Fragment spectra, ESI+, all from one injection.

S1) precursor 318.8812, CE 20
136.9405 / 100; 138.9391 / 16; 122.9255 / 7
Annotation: Reads as inorganic or metal-containing ion. Confidence 0.80. The spectrum may be mixed. Retention 18.5 min.

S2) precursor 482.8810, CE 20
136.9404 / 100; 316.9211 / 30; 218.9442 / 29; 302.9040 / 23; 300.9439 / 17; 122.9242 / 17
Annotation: Reads as inorganic or metal-containing ion. Confidence 0.80. Retention 18.5 min.

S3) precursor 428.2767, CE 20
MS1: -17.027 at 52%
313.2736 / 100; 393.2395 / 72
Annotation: Ion formula C19H43NO7P+; adduct and structure open. This scan alone may not settle the call. Retention 27.3 min.

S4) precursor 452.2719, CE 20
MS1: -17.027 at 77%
337.2751 / 100; 155.0114 / 43; 339.2909 / 42; 417.2404 / 42 "C21H38O6P+"; 419.2591 / 34; 263.2365 / 30 "C18H31O+"
Annotation: Best ion formula, uncertain: C21H43NO7P+. Confidence 0.65. Retention 28.2 min.

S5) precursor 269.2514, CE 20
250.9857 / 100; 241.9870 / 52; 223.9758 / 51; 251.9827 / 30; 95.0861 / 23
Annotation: Reads as inorganic or metal-containing ion. Confidence 0.80. Retention 28.5 min.

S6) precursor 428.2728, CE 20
313.2719 / 100; 393.2397 / 72 "C19H38O6P+"; 155.0102 / 45 "C3H8O5P+"
Annotation: Ion formula C19H43NO7P+; adduct and structure open. Class: Glycerophospholipids. Confidence 0.98. Retention 28.9 min.

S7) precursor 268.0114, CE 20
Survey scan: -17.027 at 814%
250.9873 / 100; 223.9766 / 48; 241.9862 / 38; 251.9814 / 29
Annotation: Reads as inorganic or metal-containing ion. Confidence 0.80. Retention 29.0 min.

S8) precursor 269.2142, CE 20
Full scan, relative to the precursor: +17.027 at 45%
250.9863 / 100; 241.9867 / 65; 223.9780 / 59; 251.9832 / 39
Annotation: Reads as inorganic or metal-containing ion. Confidence 0.80. Retention 29.1 min.

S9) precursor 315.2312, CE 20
91.0545 / 100 "C7H7+"; 315.2305 / 78 "C21H31O2+ precursor"; 297.2769 / 49; 279.2321 / 49; 109.1005 / 32 "C8H13+"
Annotation: Best ion formula, uncertain: C21H31O2+. This scan alone may not settle the call. Confidence 0.79. Retention 29.4 min.

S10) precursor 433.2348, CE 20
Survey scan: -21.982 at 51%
119.0855 / 100 "C9H11+"; 135.0802 / 40; 415.2070 / 21
Annotation: Likely the lipid LPA 16:0 (C19H39O7P, [M+Na]+). Another ion of the same compound would help confirm this. Confidence 0.72. Retention 29.7 min.

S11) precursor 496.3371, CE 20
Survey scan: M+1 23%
496.3405 / 100 "C24H51NO7P+ precursor"; 184.0728 / 51 "C5H15NO4P+"; 104.1072 / 31 "C5H14NO+"
Annotation: Ion formula C24H51NO7P+; adduct and structure open. Class: Glycerophospholipids. Confidence 1.00. Retention 30.2 min.

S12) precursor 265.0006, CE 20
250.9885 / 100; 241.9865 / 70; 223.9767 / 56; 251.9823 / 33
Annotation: Reads as inorganic or metal-containing ion. Confidence 0.80. Retention 31.0 min.

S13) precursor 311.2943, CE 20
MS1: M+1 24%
91.0540 / 100 "C7H7+"; 95.0853 / 43 "C7H11+"
Annotation: Best ion formula, uncertain: C20H39O2+. Confidence 0.68. Retention 31.6 min.
Chance of each structure for C20H38O2 [M+H]+: oleyl acetate, CCCCCCCCC=CCCCCCCCCOC(C)=O (0.07) | 2-[(9Z,12Z)-octadeca-9,12-dienoxy]ethanol, CCCCCC=CCC=CCCCCCCCCOCCO (0.04) | 16,16-diethoxyhexadec-7-yne, CCCCCCC#CCCCCCCCC(OCC)OCC (0.04) | not listed (0.85)

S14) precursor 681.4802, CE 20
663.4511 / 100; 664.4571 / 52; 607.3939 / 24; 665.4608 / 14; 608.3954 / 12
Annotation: Precursor loses NH3 to 664.4571. Formula candidates: C36H65N4O8+ (score 0.26, explains 100%); C48H61N2O+ (score 0.12, explains 100%). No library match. Retention 31.7 min.

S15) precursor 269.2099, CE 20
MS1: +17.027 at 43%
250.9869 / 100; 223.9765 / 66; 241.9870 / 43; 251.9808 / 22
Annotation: Reads as inorganic or metal-containing ion. Confidence 0.80. Retention 31.9 min.

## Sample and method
Sample origin: Homo sapiens
MS platform: Bruker Impact II QqTOF
Study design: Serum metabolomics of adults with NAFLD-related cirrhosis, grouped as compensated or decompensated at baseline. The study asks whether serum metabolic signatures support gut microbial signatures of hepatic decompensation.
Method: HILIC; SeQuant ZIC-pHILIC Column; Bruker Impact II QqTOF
Clinical group: compensated NAFLD-related cirrhosis
Material: serum
Run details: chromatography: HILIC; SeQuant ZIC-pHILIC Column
Title: Cirrhosis-related metabolomics study
Repository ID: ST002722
